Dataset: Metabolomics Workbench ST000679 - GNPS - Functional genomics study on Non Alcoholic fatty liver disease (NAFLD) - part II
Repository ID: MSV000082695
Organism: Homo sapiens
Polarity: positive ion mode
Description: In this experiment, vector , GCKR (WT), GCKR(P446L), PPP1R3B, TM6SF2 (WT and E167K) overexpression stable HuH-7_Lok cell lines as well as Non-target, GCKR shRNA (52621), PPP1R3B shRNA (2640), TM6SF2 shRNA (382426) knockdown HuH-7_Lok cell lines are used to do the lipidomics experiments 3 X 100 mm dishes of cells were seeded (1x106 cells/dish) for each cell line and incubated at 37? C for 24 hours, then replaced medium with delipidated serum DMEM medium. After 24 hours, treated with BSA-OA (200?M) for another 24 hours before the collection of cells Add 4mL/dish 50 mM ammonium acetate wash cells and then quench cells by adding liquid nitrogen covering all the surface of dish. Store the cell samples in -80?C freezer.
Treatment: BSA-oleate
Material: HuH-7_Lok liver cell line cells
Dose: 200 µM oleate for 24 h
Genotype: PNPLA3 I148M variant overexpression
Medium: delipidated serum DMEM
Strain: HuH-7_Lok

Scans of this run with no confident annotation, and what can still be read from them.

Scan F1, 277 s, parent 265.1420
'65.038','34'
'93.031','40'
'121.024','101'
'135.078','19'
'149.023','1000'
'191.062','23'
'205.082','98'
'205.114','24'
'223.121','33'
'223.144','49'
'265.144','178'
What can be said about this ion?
Tentatively CCCCOC(=O)c1ccccc1C(=O)OCCC or a related isomer (C15H20O4, [M+H]+). Likely class: Benzene and substituted derivatives. (p = 0.51).
Peak assignments: 149.023 C8H5O3+ | 265.144 precursor
Ranked candidates for C15H20O4 [M+H]+: CCCCOC(=O)c1ccccc1C(=O)OCCC 26% | none of these 74%

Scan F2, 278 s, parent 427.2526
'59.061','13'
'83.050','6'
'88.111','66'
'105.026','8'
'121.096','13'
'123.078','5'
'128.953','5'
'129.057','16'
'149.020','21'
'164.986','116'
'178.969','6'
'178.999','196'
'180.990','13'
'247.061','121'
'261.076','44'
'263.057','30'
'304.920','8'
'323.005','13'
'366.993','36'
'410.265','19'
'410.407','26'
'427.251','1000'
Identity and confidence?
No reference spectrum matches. Formula: undetermined. By mass alone: 121.096 C4H13N2O2+, 88.111 C5H14N+, 59.061 C2H7N2+.

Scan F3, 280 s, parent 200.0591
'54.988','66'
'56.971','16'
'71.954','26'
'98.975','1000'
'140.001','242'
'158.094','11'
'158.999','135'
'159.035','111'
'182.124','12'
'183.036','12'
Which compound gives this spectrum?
Reads as calcium adduct ion (CaC7H14NO3+). (p = 0.58)

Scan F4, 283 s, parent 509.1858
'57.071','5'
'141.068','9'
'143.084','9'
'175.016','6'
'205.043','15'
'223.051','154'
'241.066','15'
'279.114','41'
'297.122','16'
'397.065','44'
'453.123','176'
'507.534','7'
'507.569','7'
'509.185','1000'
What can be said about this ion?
Likely metal adduct ion. (p = 0.66)

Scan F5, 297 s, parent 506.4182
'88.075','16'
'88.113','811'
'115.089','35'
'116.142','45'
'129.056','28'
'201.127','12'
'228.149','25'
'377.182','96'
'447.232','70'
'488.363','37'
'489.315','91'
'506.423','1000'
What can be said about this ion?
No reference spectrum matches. Tentative formulas, best first: C31H56NO4+ 0.15. By mass alone: 116.142 C7H18N+, 88.113 C5H14N+.

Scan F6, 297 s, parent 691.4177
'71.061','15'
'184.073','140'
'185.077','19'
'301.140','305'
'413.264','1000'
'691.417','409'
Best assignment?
Best ion formula, uncertain: C40H60NaO8+. A better scan would help confirm this. (p = 0.68).
Peak assignments: 184.073 C9H12O4+• | 301.140 C16H22NaO4+ | 413.264 C24H38NaO4+ | 691.417 precursor

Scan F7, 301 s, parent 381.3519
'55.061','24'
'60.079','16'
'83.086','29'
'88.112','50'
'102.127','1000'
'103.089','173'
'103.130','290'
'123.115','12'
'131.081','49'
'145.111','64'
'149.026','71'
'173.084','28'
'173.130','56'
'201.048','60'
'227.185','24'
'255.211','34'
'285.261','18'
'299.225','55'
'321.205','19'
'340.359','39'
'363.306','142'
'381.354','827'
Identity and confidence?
Best ion formula, uncertain: C28H45+. Another ion of the same compound would help confirm this.

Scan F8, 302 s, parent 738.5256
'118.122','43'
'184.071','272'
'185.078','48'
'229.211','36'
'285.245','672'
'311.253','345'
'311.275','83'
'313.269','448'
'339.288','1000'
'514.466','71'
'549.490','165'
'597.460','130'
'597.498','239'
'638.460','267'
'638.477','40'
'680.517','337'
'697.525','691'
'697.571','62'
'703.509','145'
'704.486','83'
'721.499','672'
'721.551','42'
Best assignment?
Best ion formula, uncertain: C38H77NO10P+. Likely class: Glycerophospholipids. A better scan would help confirm this. (p = 0.89).
Peak assignments: 285.245 C20H31N+• | 311.275 C23H35+ | 339.288 C21H39O3+ | 549.490 C35H65O4+ | 597.498 C36H70O4P+ | 704.486 C37H71NO9P+ | 721.499 C38H74O10P+
